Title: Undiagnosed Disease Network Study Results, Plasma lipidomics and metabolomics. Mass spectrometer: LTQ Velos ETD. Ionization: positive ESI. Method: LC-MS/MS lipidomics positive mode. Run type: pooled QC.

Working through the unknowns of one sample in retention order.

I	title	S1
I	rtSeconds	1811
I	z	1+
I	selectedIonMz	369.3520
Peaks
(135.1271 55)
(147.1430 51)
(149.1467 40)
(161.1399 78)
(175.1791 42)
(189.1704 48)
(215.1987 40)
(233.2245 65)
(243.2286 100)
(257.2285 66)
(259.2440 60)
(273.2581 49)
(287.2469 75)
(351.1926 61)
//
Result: The ion is C27H45+. This scan alone may not settle the call. Much of the strong signal is not assigned to this ion.

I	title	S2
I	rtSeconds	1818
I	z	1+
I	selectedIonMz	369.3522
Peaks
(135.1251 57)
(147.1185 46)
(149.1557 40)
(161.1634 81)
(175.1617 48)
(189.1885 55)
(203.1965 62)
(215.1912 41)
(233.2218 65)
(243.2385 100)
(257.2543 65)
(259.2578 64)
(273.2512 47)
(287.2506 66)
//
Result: Tentative composition C27H45+. This scan alone may not settle the call. Much of the strong signal is not assigned to this ion.

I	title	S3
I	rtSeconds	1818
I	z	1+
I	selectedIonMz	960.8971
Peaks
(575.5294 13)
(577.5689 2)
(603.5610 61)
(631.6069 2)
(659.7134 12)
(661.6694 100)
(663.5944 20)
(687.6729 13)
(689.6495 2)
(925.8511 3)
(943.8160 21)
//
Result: The ion is C61H118NO6+. This scan alone may not settle the call.
